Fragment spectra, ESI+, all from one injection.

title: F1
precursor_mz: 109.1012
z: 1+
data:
  67.055: 901  # C5H7+ loss of C3H6
  79.055: 118  # C6H7+ loss of C2H6
  81.071: 330  # C6H9+ loss of C2H4
  95.017: 70
  109.101: 999  # C8H13+ precursor
Interpretation: Composition C8H13+; not identified further. A better scan would help confirm this. Retention time: 750 s. Collision energy 30.

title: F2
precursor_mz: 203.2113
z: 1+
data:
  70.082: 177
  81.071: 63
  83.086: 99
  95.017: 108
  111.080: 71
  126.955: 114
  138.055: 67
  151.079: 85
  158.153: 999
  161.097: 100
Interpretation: Composition C11H27N2O+; not identified further. Retention time: 765 s. Collision energy 30.

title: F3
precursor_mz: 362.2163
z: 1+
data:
  69.944: 999
  83.086: 245  # C6H11+
  88.076: 286
  95.086: 272  # C7H11+
  97.065: 359  # C6H9O+
  99.044: 509  # C5H7O2+
  113.060: 297  # C6H9O2+
  123.080: 240  # C8H11O+
  127.075: 234
  136.062: 407
Interpretation: Composition C17H32NO7+; not identified further. A better scan would help confirm this. Retention time: 765 s. Collision energy 30.

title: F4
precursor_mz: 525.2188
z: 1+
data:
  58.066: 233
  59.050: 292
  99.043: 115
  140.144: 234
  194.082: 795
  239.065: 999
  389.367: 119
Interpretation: Fragments with one fitting formula: 140.144 C9H18N+, 59.050 C3H7O+. No formula scored well. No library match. Retention time: 769 s. Collision energy 30.

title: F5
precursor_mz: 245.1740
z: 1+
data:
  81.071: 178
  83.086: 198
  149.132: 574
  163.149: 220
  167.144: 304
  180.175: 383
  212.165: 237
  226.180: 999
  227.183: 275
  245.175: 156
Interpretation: Best ion formula, uncertain: C13H25O4+. Another ion of the same compound would help confirm this. Retention time: 798 s. Collision energy 30.

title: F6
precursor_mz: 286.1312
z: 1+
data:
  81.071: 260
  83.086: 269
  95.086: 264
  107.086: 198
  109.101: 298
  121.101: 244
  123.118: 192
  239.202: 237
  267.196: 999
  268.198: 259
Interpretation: Fragments with one fitting formula: 121.101 C9H13+, 109.101 C8H13+, 107.086 C8H11+, 95.086 C7H11+, 83.086 C6H11+, 81.071 C6H9+. No formula scored well. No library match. Retention time: 805 s. Collision energy 30.

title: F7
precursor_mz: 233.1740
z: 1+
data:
  57.071: 999  # C4H9+
  69.071: 58  # C5H9+
  81.071: 57  # C6H9+
  83.086: 67  # C6H11+
  95.086: 77  # C7H11+
  99.117: 81  # C7H15+
  109.101: 84  # C8H13+
  151.147: 56
  171.139: 407  # C10H19O2+ loss of C2H6O2
  174.129: 80
Interpretation: Best ion formula, uncertain: C12H25O4+. This spectrum alone may not be enough to confirm it. Retention time: 806 s. Collision energy 30.

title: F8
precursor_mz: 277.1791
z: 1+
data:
  57.071: 140  # C4H9+
  59.050: 41  # C3H7O+
  67.055: 34
  95.085: 35
  115.076: 50  # C6H11O2+
  123.082: 57  # C8H11O+
  149.023: 98  # C8H5O3+
  235.169: 893  # C15H23O2+ loss of C2H2O
  236.171: 47
  277.182: 999  # C17H25O3+ precursor
Interpretation: Ion C17H25O3+, likely [M+H]+ of C17H24O3; structure open. Retention time: 810 s. Collision energy 30.
Possible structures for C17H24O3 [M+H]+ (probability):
(2,6-ditert-butyl-4-formylphenyl) acetate, CC(=O)Oc1c(C(C)(C)C)cc(C=O)cc1C(C)(C)C (0.16)
(4-methyl-2-octanoylphenyl) acetate, CCCCCCCC(=O)c1cc(C)ccc1OC(C)=O (0.03)
other (0.81)

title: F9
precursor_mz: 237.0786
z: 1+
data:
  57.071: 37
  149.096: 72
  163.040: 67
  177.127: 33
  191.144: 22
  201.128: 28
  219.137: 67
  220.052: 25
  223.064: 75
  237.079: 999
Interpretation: No formula scored well. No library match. Retention time: 810 s. Collision energy 30.

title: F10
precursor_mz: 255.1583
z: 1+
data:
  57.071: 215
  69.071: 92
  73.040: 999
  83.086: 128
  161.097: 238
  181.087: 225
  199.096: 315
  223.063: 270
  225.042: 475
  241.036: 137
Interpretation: Best ion formula, uncertain: C14H23O4+. Much of the strong signal is not assigned to this ion. Retention time: 812 s. Collision energy 30.

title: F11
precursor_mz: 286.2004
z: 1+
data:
  57.071: 267  # C4H9+
  58.066: 198
  69.071: 159  # C5H9+
  81.071: 199  # C6H9+
  95.086: 238  # C7H11+
  109.101: 237  # C8H13+
  133.101: 184  # C10H13+
  195.138: 999
  267.197: 161
  269.175: 491  # C15H25O4+ loss of NH3
Interpretation: Ion C15H28NO4+, likely [M+NH4]+ of C15H24O4; structure open. Retention time: 812 s. Collision energy 30.

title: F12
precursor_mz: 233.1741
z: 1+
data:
  57.071: 206  # C4H9+
  95.086: 40
  109.101: 31
  127.113: 64  # C8H15O+
  171.139: 999  # C10H19O2+ loss of C2H6O2
  172.141: 54
  174.129: 60
Interpretation: [M+H]+ of C12H24O4; best candidate, uncertain: 2-(2-hydroxyethoxy)ethyl octanoate, CCCCCCCC(=O)OCCOCCO. Class: Fatty Acyls. Retention time: 830 s. Collision energy 30.
Possible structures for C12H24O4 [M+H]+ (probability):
2-(2-hydroxyethoxy)ethyl octanoate, CCCCCCCC(=O)OCCOCCO (0.59)
other (0.41)

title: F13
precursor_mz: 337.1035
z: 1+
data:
  67.055: 24  # C5H7+
  69.071: 23  # C5H9+
  95.085: 23  # C7H11+
  97.065: 32  # C6H9O+
  109.101: 26  # C8H13+
  123.080: 27  # C8H11O+
  171.139: 39
  189.127: 24
  305.222: 24
  337.107: 999  # C18H18NaO5+ precursor
Interpretation: Composition C18H18NaO5+; not identified further. Another ion of the same compound would help confirm this. Retention time: 844 s. Collision energy 30.

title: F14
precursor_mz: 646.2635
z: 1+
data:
  105.034: 48  # C7H5O+ benzoyl
  149.059: 999  # C9H9O2+ (piece *CCOC(=O)c1ccccc1)
  150.064: 83
  205.090: 32
  328.782: 38
  419.178: 31
  464.427: 42
Interpretation: [2M+NH4]+ of C18H18O5, probably Diethylene glycol dibenzoate, O=C(OCCOCCOC(=O)c1ccccc1)c1ccccc1. Another ion of the same compound would help confirm this. Retention time: 846 s. Collision energy 30.

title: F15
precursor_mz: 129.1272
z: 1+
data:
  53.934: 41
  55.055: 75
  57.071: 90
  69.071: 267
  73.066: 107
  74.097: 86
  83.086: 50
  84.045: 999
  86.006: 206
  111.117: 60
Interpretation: Composition C8H17O+; not identified further. Another ion of the same compound would help confirm this. Much of the strong signal is not assigned to this ion. Retention time: 848 s. Collision energy 30.

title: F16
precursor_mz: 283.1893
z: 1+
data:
  57.071: 542  # C4H9+
  83.086: 416  # C6H11+
  95.086: 491  # C7H11+
  109.101: 420  # C8H13+
  123.117: 451  # C9H15+
  127.112: 538  # C8H15O+
  147.118: 428  # C11H15+
  165.127: 417  # C11H17O+
  221.189: 999
  249.184: 775
Interpretation: Best ion formula, uncertain: C16H27O4+. Retention time: 862 s. Collision energy 30.

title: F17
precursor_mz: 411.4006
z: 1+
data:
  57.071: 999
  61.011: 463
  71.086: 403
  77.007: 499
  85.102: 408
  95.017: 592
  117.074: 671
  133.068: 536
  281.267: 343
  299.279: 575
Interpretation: Fragments with one fitting formula: 85.102 C6H13+, 71.086 C5H11+. No formula scored well. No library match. Retention time: 883 s. Collision energy 30.

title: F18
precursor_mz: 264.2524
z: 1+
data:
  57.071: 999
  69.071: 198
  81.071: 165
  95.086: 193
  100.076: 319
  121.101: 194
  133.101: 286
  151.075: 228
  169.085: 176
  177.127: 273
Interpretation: No formula scored well. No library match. Retention time: 884 s. Collision energy 30.

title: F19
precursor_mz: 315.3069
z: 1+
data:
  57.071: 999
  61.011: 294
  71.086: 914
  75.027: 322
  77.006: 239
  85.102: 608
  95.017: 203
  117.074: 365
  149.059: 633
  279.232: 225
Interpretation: Fragments with one fitting formula: 85.102 C6H13+, 71.086 C5H11+. No formula scored well. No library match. Retention time: 885 s. Collision energy 30.

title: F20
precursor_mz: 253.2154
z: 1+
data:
  57.071: 999  # C4H9+
  71.086: 462  # C5H11+
  81.071: 380  # C6H9+
  83.086: 385  # C6H11+
  95.086: 577  # C7H11+
  98.984: 896
  109.101: 430  # C8H13+
  123.117: 326  # C9H15+
  197.118: 440
  235.131: 999
Interpretation: Best ion formula, uncertain: C16H29O2+. Retention time: 907 s. Collision energy 30.

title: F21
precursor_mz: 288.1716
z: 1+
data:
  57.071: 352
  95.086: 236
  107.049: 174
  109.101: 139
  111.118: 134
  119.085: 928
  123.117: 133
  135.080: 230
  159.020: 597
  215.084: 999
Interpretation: Fragments with one fitting formula: 111.118 C8H15+, 109.101 C8H13+, 107.049 C7H7O+, 95.086 C7H11+. No formula scored well. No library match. Retention time: 910 s. Collision energy 30.

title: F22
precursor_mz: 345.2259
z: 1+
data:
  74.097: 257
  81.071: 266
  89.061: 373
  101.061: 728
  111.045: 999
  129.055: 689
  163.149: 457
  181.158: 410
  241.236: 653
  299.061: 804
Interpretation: Fragments with one fitting formula: 163.149 C12H19+, 129.055 C6H9O3+, 111.045 C6H7O2+, 101.061 C5H9O2+, 89.061 C4H9O2+, 81.071 C6H9+, 74.097 C4H12N+. Commonly read as 89.061 (polyethylene glycol unit), though other structures fit. No formula scored well. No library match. Retention time: 911 s. Collision energy 30.

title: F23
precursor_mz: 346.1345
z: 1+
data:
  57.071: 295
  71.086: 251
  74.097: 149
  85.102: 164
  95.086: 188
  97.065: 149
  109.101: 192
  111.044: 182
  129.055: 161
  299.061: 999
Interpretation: Fragments with one fitting formula: 129.055 C6H9O3+, 111.044 C6H7O2+, 109.101 C8H13+, 97.065 C6H9O+, 95.086 C7H11+, 85.102 C6H13+, 74.097 C4H12N+, 71.086 C5H11+. No formula scored well. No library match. Retention time: 918 s. Collision energy 30.

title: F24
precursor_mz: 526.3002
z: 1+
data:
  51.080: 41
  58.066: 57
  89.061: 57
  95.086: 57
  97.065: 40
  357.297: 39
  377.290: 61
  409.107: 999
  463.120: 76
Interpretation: Fragments with one fitting formula: 95.086 C7H11+, 89.061 C4H9O2+. No formula scored well. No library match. Retention time: 925 s. Collision energy 30.

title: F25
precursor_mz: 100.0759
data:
  55.055: 63  # C4H7+ loss of CH3NO
  56.050: 14  # C3H6N+ loss of C2H4O
  58.029: 37  # C2H4NO+ loss of C3H6
  59.050: 14  # C3H7O+ loss of C2H3N
  69.034: 22  # C4H5O+ loss of CH5N
  72.045: 12  # C3H6NO+ loss of C2H4
  82.066: 13  # C5H8N+ loss of H2O
  83.086: 121
  98.061: 9
  100.076: 999  # C5H10NO+ precursor
Interpretation: Best ion formula, uncertain: C5H10NO+. Retention time: 929 s. Collision energy 30.

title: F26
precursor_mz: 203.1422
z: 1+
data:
  57.071: 37  # C4H9+
  83.086: 25  # C6H11+
  95.016: 59
  121.101: 28  # C9H13+ loss of C5H6O
  133.101: 33  # C10H13+ loss of C4H6O
  161.097: 107  # C11H13O+ loss of C3H6
  175.961: 26
  185.131: 100
  189.129: 26
  203.142: 999  # C14H19O+ precursor
Interpretation: Best ion formula, uncertain: C14H19O+. Retention time: 929 s. Collision energy 30.

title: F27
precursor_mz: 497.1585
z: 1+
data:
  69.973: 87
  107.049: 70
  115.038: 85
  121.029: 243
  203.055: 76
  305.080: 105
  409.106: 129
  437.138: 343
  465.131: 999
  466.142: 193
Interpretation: Fragments with one fitting formula: 107.049 C7H7O+. No formula scored well. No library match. Retention time: 931 s. Collision energy 30.

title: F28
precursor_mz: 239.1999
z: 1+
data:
  81.071: 568  # C6H9+
  83.086: 359  # C6H11+
  91.055: 396  # C7H7+
  95.086: 999  # C7H11+
  97.102: 363  # C7H13+
  105.034: 405
  109.101: 828  # C8H13+
  123.117: 615  # C9H15+
  163.075: 499
  225.042: 522
Interpretation: Ion C15H27O2+, likely [M+H]+ of C15H26O2; structure open. Retention time: 944 s. Collision energy 30.

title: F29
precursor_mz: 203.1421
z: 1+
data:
  57.071: 65  # C4H9+
  77.006: 19
  83.086: 23  # C6H11+
  95.016: 32
  110.957: 19
  119.085: 30  # C9H11+ loss of C5H8O
  139.076: 25
  147.081: 25  # C10H11O+ loss of C4H8
  161.097: 72  # C11H13O+ loss of C3H6
  203.142: 999  # C14H19O+ precursor
Interpretation: Best ion formula, uncertain: C14H19O+. May be an in-source fragment. Retention time: 952 s. Collision energy 30.

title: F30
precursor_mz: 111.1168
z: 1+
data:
  55.055: 492  # C4H7+ loss of C4H8
  62.916: 150
  69.071: 774  # C5H9+ loss of C3H6
  69.983: 999
  83.086: 235  # C6H11+ loss of C2H4
Interpretation: Best ion formula, uncertain: C8H15+. Retention time: 982 s. Collision energy 30.
Possible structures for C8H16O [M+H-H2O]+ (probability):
1-Octen-3-ol, C=CC(O)CCCCC (0.12)
other (0.88)

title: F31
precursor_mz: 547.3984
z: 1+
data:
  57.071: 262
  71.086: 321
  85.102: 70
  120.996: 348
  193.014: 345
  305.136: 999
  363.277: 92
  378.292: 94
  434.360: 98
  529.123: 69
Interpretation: Composition C33H55O6+; not identified further. Retention time: 983 s. Collision energy 30.

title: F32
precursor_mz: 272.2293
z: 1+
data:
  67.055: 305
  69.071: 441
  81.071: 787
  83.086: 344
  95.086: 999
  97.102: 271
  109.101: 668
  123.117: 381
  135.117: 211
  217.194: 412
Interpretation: Composition C16H31O3+; not identified further. What was isolated is the M+1 isotope of that ion. Retention time: 988 s. Collision energy 30.

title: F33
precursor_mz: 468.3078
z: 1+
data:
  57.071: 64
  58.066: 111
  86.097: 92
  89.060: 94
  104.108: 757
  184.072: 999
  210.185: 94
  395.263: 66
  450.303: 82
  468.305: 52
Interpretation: Composition C22H47NO7P+; not identified further. Retention time: 995 s. Collision energy 30.

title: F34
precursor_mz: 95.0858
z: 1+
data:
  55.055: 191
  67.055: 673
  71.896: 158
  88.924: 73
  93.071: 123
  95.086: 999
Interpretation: Mass differences fit C2H4 to 67.055. Fragments with one fitting formula: 93.071 C7H9+. No formula scored well. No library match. Retention time: 1000 s. Collision energy 30.

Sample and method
Sample origin: Homo sapiens
Instrument: Agilent 6545 QTOF
This injection: genotype: KDM2B knockdown (shKDM2B); extract: 80% methanol; material: breast cancer cells; strain: MDA-MB-231; chromatography: Reversed phase; Agilent InfityLab Poroshell 120 SB-C18 (100 x 2.1mm, 2.7um)
Data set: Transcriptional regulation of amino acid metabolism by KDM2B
